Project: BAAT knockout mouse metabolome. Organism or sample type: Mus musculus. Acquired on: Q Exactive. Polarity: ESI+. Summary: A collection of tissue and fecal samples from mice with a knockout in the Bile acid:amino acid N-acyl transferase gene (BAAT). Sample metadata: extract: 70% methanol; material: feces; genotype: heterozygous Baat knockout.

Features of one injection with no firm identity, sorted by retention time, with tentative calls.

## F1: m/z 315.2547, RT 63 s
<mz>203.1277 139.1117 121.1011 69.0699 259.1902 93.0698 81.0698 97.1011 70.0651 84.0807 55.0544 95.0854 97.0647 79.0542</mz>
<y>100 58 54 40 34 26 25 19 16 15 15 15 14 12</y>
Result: By mass alone: 139.1117 C9H15O+, 97.1011 C7H13+, 97.0647 C6H9O+, 95.0854 C7H11+, 93.0698 C7H9+, 84.0807 C5H10N+, 81.0698 C6H9+, 79.0542 C6H7+, 70.0651 C4H8N+, 69.0699 C5H9+, 55.0544 C4H7+. Formula: undetermined. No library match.

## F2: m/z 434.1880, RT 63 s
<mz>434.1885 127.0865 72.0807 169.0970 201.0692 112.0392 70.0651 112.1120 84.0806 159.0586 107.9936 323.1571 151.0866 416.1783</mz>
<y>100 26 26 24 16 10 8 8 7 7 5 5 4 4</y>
<assignment>"C17H32N5O4S2+ precursor" "C6H11N2O+" "C4H10N+" "C8H13N2O2+" "" "C5H6NO2+" "C4H8N+" "C7H14N+" "C5H10N+" "C6H11N2OS+" "C2H6NS2+" "C12H27N4O2S2+" "C8H11N2O+" "C17H30N5O3S2+"</assignment>
Result: Likely formula C17H31N5O4S2 ([M+H]+, ion C17H32N5O4S2+). Likely class: Carboxylic acids and derivatives. Confidence 0.85.

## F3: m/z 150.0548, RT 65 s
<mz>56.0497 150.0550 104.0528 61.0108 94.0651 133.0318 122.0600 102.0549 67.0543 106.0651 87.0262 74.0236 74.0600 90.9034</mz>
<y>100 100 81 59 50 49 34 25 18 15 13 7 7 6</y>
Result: Composition C8H8NO2+; not identified further.

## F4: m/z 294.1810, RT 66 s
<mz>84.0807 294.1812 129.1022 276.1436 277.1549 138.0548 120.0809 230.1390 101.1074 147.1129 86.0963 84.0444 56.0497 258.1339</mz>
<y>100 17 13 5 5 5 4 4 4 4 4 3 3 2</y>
<assignment>"C5H10N+" "C15H24N3O3+ precursor" "C6H13N2O+" "" "C15H21N2O3+" "C7H8NO2+" "C8H10N+" "" "" "" "" "" "" ""</assignment>
Result: Tentatively Lysylphenylalanine, NCCCCC(N)C(=O)NC(Cc1ccccc1)C(=O)O or a related isomer (C15H23N3O3, [M+H]+). Likely class: Carboxylic acids and derivatives. Confidence 0.57.
Possible structures for C15H23N3O3 [M+H]+ (probability): Lysylphenylalanine, NCCCCC(N)C(=O)NC(Cc1ccccc1)C(=O)O 0.57; phenylalanyllysine, NCCCCC(NC(=O)C(N)Cc1ccccc1)C(=O)O 0.06; not listed 0.37

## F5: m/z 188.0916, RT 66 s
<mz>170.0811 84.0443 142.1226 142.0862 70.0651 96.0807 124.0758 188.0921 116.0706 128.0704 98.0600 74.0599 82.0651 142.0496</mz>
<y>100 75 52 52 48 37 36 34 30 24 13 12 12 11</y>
<assignment>"C8H12NO3+" "C4H6NO+" "" "C7H12NO2+" "C4H8N+" "C6H10N+" "C7H10NO+" "C8H14NO4+ precursor" "C5H10NO2+" "C6H10NO2+" "C5H8NO+" "C3H8NO+" "C5H8N+" "C6H8NO3+"</assignment>
Result: Likely formula C8H13NO4 ([M+H]+, ion C8H14NO4+). Confidence 0.81.

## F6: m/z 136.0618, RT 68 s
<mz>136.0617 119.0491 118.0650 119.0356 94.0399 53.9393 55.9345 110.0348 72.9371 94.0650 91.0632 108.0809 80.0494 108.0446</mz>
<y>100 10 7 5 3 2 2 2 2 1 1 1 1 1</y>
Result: Composition C5H6N5+; not identified further.

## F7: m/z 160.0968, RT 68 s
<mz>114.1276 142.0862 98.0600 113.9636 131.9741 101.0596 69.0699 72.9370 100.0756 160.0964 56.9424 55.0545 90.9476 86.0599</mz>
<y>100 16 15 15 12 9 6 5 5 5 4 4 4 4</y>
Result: Likely formula C7H13NO3 ([M+H]+, ion C7H14NO3+). Much of the strong signal is not assigned to this ion.

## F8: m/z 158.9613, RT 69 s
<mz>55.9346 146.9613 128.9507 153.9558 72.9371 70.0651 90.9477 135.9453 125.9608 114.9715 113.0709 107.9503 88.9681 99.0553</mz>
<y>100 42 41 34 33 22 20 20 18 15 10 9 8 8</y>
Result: Likely inorganic or metal-containing ion. Confidence 0.80.

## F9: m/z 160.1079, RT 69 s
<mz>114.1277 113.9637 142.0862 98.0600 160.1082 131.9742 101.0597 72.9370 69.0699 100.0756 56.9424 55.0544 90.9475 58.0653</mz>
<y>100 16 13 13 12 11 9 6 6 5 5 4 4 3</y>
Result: Likely formula C6H13N3O2 ([M+H]+, ion C6H14N3O2+). Much of the strong signal is not assigned to this ion.

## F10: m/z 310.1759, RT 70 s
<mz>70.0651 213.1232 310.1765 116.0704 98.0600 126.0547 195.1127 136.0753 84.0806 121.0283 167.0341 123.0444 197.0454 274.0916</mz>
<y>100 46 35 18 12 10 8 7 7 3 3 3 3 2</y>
<assignment>"C4H8N+" "C10H17N2O3+" "C15H24N3O4+ precursor" "C5H10NO2+" "C5H8NO+" "C6H8NO2+" "C10H15N2O2+" "C8H10NO+" "C5H10N+" "" "" "" "" ""</assignment>
Result: Likely Pro-Pro-Pro, O=C(O)C1CCCN1C(=O)C1CCCN1C(=O)C1CCCN1 or a close isomer (C15H23N3O4, [M+H]+). Likely class: Polypeptides. Confidence 0.78.
Possible structures for C15H23N3O4 [M+H]+ (probability): Pro-Pro-Pro, O=C(O)C1CCCN1C(=O)C1CCCN1C(=O)C1CCCN1 0.78; not listed 0.22

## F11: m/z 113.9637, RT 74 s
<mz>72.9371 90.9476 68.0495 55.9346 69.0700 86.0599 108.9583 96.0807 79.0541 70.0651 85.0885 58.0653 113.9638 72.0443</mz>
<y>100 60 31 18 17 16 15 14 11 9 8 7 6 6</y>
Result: Probably not a sample metabolite as such: iron adduct ion, FeC2H4NO+. Confidence 0.97.

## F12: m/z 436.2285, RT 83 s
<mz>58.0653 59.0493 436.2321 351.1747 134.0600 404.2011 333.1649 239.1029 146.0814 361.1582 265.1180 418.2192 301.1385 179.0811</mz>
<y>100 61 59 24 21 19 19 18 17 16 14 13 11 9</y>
<assignment>"C3H8N+" "C3H7O+" "C19H30N7O5+ precursor" "" "C8H8NO+" "" "" "" "C6H12NO3+" "" "C13H17N2O4+" "C19H28N7O4+" "C11H19N5O5+•" "C9H11N2O2+"</assignment>
Result: Best ion formula, uncertain: C19H30N7O5+. A better scan would help confirm this. Confidence 0.73.

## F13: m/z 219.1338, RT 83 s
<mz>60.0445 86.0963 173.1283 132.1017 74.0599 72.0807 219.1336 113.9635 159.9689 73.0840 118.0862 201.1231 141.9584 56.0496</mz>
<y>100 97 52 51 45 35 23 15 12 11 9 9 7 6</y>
<assignment>"C2H6NO+" "C5H12N+" "C8H17N2O2+" "C6H14NO2+" "C3H8NO+" "C4H10N+" "C9H19N2O4+ precursor" "" "" "" "C5H12NO2+" "C9H17N2O3+" "" "C3H6N+"</assignment>
Result: Likely Serylleucine, CC(C)CC(NC(=O)C(N)CO)C(=O)O or a close isomer (C9H18N2O4, [M+H]+). Likely class: Carboxylic acids and derivatives. Confidence 0.70.
Possible structures for C9H18N2O4 [M+H]+ (probability): Serylleucine, CC(C)CC(NC(=O)C(N)CO)C(=O)O 0.47; Ser-Ile, CCC(C)C(NC(=O)C(N)CO)C(=O)O 0.09; not listed 0.44

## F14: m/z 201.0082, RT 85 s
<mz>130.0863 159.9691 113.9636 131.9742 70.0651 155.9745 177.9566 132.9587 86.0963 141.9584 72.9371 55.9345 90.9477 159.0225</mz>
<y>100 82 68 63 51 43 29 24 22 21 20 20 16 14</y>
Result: Likely inorganic or metal-containing ion. Confidence 0.80.

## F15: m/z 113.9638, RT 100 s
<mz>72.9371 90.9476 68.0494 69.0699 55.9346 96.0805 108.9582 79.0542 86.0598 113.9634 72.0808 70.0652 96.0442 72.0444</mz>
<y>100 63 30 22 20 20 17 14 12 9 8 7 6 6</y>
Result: Probably not a sample metabolite as such: iron adduct ion, FeC2H4NO+. Confidence 0.97.

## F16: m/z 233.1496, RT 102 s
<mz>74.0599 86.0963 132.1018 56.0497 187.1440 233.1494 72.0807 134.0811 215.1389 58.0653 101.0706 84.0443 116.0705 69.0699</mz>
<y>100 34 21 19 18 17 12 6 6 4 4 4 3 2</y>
<assignment>"C3H8NO+" "C5H12N+" "C6H14NO2+" "C3H6N+" "C9H19N2O2+" "C10H21N2O4+ precursor" "C4H10N+" "C5H12NO3+" "C10H19N2O3+" "C3H8N+" "" "" "" ""</assignment>
Result: Likely formula C10H20N2O4 ([M+H]+, ion C10H21N2O4+). Likely class: Carboxylic acids and derivatives. Confidence 0.99.
Possible structures for C10H20N2O4 [M+H]+ (probability): Threonylleucine, CC(C)CC(NC(=O)C(N)C(C)O)C(=O)O 0.30; Thr-Ile, CCC(C)C(NC(=O)C(N)C(C)O)C(=O)O 0.10; not listed 0.60

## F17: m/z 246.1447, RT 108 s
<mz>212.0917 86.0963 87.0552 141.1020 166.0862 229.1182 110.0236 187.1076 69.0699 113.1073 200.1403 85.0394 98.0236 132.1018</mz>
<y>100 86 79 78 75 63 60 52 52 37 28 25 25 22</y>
<assignment>"" "C5H12N+" "C3H7N2O+" "C7H13N2O+" "C9H12NO2+" "C10H17N2O4+" "C5H4NO2+" "C8H15N2O3+" "C5H9+" "C6H13N2+" "" "C3H5N2O+" "C4H4NO2+" "C6H14NO2+"</assignment>
Result: Likely formula C10H19N3O4 ([M+H]+, ion C10H20N3O4+). Likely class: Carboxylic acids and derivatives. Confidence 1.00.
Possible structures for C10H19N3O4 [M+H]+ (probability): Asparaginyl-Isoleucine, CCC(C)C(NC(=O)C(N)CC(N)=O)C(=O)O 0.18; Asn-Leu, CC(C)CC(NC(=O)C(N)CC(N)=O)C(=O)O 0.04; not listed 0.78

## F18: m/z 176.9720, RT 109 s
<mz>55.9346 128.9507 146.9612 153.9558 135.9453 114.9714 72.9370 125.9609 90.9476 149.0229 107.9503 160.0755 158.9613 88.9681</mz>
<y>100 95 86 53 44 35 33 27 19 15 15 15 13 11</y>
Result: Likely inorganic or metal-containing ion. Confidence 0.80.

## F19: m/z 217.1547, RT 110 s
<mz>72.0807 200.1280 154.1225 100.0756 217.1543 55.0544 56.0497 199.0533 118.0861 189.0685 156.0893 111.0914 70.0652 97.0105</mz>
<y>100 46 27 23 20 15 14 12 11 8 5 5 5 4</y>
<assignment>"C4H10N+" "C10H18NO3+" "C9H16NO+" "C5H10NO+" "C10H21N2O3+ precursor" "C4H7+" "C3H6N+" "" "C5H12NO2+" "" "" "C6H11N2+" "C4H8N+" ""</assignment>
Result: Tentatively 2-(5-aminopentanoylamino)-3-methylbutanoic acid, CC(C)C(NC(=O)CCCCN)C(=O)O (C10H20N2O3, [M+H]+). Likely class: Carboxylic acids and derivatives. Confidence 0.62.
Possible structures for C10H20N2O3 [M+H]+ (probability): 2-(5-aminopentanoylamino)-3-methylbutanoic acid, CC(C)C(NC(=O)CCCCN)C(=O)O 0.62; 2-(5-aminopentanoylamino)pentanoic acid, CCCC(NC(=O)CCCCN)C(=O)O 0.05; not listed 0.33

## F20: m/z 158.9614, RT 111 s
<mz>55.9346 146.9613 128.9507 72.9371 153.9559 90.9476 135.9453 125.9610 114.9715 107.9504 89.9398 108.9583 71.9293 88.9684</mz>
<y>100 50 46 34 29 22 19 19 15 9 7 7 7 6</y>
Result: Likely inorganic or metal-containing ion. Confidence 0.80.

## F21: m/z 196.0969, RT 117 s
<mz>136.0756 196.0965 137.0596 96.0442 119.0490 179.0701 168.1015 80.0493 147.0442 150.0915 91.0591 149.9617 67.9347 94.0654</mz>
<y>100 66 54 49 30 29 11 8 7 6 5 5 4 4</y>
<assignment>"C8H10NO+ tyrosine immonium" "C10H14NO3+ precursor" "C8H9O2+" "C5H6NO+" "C8H7O+" "C10H11O3+" "C9H14NO2+" "C5H6N+" "C9H7O2+" "C9H12NO+" "" "" "" "C6H8N+"</assignment>
Result: [M+H]+ of C10H13NO3, probably Tyrosine methyl ester, COC(=O)C(N)Cc1ccc(O)cc1. Likely class: Carboxylic acids and derivatives. Confidence 0.86.
Possible structures for C10H13NO3 [M+H]+ (probability): Tyrosine methyl ester, COC(=O)C(N)Cc1ccc(O)cc1 0.86; not listed 0.14

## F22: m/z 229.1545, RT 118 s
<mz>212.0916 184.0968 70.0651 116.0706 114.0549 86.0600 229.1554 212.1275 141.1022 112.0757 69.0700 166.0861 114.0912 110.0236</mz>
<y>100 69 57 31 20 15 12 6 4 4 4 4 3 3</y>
<assignment>"" "C9H14NO3+" "C4H8N+" "C5H10NO2+" "C5H8NO2+" "C4H8NO+" "C11H21N2O3+ precursor" "C11H18NO3+" "C7H13N2O+" "C6H10NO+" "" "" "" ""</assignment>
Result: Likely formula C11H20N2O3 ([M+H]+, ion C11H21N2O3+). Likely class: Carboxylic acids and derivatives. Confidence 0.99.
Possible structures for C11H20N2O3 [M+H]+ (probability): 1-(6-aminohexanoyl)pyrrolidine-2-carboxylic acid, NCCCCCC(=O)N1CCCC1C(=O)O (in silico) 0.10; not listed 0.90

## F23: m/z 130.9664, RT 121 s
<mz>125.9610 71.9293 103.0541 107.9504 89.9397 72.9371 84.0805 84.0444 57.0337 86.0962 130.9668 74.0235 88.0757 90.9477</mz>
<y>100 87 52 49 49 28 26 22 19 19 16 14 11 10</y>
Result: Probably not a sample metabolite as such: iron adduct ion, FeC2H5NO2+. Confidence 0.97.

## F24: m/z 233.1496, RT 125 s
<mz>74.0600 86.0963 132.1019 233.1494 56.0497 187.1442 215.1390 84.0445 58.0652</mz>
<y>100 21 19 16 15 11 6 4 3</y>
<assignment>"C3H8NO+" "C5H12N+" "C6H14NO2+" "C10H21N2O4+ precursor" "C3H6N+" "C9H19N2O2+" "C10H19N2O3+" "" ""</assignment>
Result: Likely formula C10H20N2O4 ([M+H]+, ion C10H21N2O4+). Likely class: Carboxylic acids and derivatives. Confidence 0.99.
Possible structures for C10H20N2O4 [M+H]+ (probability): Threonylleucine, CC(C)CC(NC(=O)C(N)C(C)O)C(=O)O 0.30; Thr-Ile, CCC(C)C(NC(=O)C(N)C(C)O)C(=O)O 0.10; not listed 0.60

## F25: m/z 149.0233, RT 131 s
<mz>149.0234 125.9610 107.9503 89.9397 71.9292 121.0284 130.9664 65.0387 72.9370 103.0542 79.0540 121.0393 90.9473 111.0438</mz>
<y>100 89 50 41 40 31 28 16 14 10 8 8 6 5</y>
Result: Likely inorganic or metal-containing ion. Confidence 0.80.

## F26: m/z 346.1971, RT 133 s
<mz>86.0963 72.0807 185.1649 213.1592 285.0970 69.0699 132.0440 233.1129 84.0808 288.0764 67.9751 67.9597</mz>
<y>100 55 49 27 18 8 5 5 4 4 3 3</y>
<assignment>"C5H12N+" "C4H10N+" "C10H21N2O+" "C11H21N2O2+" "" "C5H9+" "C8H6NO+" "C9H17N2O5+" "" "" "" ""</assignment>
Result: Likely formula C15H27N3O6 ([M+H]+, ion C15H28N3O6+). Likely class: Polypeptides. Confidence 0.95.
Possible structures for C15H27N3O6 [M+H]+ (probability): Leu-Val-Asp, CC(C)CC(N)C(=O)NC(C(=O)NC(CC(=O)O)C(=O)O)C(C)C 0.30; Ile-Val-Asp, CCC(C)C(N)C(=O)NC(C(=O)NC(CC(=O)O)C(=O)O)C(C)C 0.10; not listed 0.60

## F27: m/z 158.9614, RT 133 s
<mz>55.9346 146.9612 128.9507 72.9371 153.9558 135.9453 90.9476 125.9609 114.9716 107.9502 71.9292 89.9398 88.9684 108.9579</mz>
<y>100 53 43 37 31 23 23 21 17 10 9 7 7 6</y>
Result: Likely inorganic or metal-containing ion. Confidence 0.80.

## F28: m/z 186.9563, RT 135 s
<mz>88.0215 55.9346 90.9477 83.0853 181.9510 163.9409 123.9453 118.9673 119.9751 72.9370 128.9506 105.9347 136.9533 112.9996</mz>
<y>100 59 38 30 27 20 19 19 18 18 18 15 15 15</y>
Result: Likely inorganic or metal-containing ion. Confidence 0.80.

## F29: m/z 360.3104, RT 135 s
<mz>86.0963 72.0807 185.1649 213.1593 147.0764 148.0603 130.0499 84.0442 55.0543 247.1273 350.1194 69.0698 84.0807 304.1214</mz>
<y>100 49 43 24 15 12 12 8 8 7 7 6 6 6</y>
<assignment>"C5H12N+" "C4H10N+" "" "" "" "C5H10NO4+" "C5H8NO3+" "C4H6NO+" "C4H7+" "" "" "C5H9+" "C5H10N+" ""</assignment>
Result: Best ion formula, uncertain: C20H42NO4+. The call may need more than this one scan. Confidence 0.54.
